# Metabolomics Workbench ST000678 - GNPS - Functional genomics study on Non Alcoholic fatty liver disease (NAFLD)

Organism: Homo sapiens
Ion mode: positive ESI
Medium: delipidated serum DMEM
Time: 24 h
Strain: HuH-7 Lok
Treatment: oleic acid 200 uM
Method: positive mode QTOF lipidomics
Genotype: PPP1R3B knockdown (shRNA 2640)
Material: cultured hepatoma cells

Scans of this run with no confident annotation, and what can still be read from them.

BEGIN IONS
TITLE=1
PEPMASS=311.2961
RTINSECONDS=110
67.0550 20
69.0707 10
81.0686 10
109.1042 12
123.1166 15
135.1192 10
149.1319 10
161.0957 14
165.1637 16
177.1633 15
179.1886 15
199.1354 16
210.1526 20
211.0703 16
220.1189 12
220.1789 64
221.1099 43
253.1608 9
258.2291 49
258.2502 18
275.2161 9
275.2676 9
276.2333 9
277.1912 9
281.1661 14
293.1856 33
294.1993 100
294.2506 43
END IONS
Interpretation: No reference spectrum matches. No formula scored well. Fragments with one fitting formula: 165.1637 C12H21+, 123.1166 C9H15+, 69.0707 C5H9+, 67.0550 C5H7+.

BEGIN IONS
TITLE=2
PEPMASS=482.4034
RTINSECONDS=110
57.0721 1
71.0854 2
85.1016 3 C6H13+
89.0587 3
133.0877 2
141.1627 2
185.1877 6
191.1259 1
197.0762 2
220.1211 2
229.2123 3
235.1495 10
237.1606 2
273.2415 15
281.1101 1
283.1746 3 C12H27O7+
331.1447 8
331.2863 5
339.2977 1
340.2960 2
341.2957 6
389.3326 1
422.2516 2
464.2962 2
464.3177 1
465.2184 5
465.3795 51 C25H53O7+
482.4045 100 C25H56NO7+ (precursor)
END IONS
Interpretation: Likely formula C25H52O7 ([M+NH4]+, ion C25H56NO7+). This scan alone may not settle the call.
Candidates for C25H52O7 [M+NH4]+, with the chance of each: CCCCCCCCCCCCCOCCOCCOCCOCCOCCOCCO: 18%; CCCCCCCCCCCC(C)OCCOCCOCCOCCOCCOCCO (in silico): 8%; not listed: 74%

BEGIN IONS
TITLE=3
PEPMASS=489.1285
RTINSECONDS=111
134.0688 1
160.0790 1
161.0702 1
175.0835 1
178.0839 2
186.0890 1
187.0868 1
190.0971 2 C10H12N3O+
193.1067 1
201.1149 1
203.1200 2
204.0915 2
205.0953 2 C6H14ClN6+
216.1115 1
217.0961 2
217.1355 1
218.1060 2
219.1119 6
231.1097 1
232.1038 1
245.1279 10
260.1512 27 C13H18N5O+
371.0864 2
401.1252 1
447.1186 11 C19H20ClN6O5+
448.0890 10 C18H17ClN6O6+•
471.1141 1
489.1273 100 C21H22ClN6O6+ (precursor)
END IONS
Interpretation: [M+H]+ of C21H21ClN6O6, probably C=CCN(CC=C)c1cc(NC(C)=O)c(N=Nc2c(Cl)cc([N+](=O)[O-])cc2[N+](=O)[O-])cc1OC.
Candidates for C21H21ClN6O6 [M+H]+, with the chance of each: C=CCN(CC=C)c1cc(NC(C)=O)c(N=Nc2c(Cl)cc([N+](=O)[O-])cc2[N+](=O)[O-])cc1OC: 74%; not listed: 26%

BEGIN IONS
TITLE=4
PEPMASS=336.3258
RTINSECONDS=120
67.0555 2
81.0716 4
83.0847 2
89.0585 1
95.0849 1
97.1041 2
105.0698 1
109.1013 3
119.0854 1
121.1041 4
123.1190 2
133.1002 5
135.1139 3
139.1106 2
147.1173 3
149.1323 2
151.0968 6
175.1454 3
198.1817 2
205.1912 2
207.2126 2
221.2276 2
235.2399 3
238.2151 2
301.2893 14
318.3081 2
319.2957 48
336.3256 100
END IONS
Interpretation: Ion formula probably C22H42NO+.

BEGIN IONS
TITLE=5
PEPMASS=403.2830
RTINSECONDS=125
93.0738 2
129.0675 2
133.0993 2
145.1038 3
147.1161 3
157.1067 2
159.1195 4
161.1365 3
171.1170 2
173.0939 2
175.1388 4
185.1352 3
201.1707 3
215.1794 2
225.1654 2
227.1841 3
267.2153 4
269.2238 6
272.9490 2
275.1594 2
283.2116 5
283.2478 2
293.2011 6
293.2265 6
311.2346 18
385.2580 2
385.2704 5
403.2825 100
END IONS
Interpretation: The ion is C25H39O4+.

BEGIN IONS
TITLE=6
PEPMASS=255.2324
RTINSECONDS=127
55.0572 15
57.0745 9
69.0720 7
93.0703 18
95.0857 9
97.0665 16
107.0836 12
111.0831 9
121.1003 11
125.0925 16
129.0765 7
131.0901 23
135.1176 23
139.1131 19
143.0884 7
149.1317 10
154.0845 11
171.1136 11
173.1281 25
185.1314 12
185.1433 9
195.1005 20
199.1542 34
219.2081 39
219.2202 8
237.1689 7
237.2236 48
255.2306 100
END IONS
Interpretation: The ion is C16H31O2+.

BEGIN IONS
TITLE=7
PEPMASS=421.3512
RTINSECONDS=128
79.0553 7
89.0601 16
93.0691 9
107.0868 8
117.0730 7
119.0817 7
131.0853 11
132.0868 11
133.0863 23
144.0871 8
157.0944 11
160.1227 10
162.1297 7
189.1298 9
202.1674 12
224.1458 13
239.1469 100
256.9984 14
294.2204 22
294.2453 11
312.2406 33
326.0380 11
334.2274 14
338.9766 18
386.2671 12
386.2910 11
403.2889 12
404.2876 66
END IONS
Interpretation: Ion formula probably C23H49O6+.

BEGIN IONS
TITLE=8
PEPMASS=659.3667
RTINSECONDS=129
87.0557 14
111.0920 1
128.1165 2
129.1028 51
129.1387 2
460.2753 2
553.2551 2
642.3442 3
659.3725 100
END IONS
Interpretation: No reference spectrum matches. No formula scored well. Fragments with one fitting formula: 129.1028 C6H13N2O+, 87.0557 C3H7N2O+.
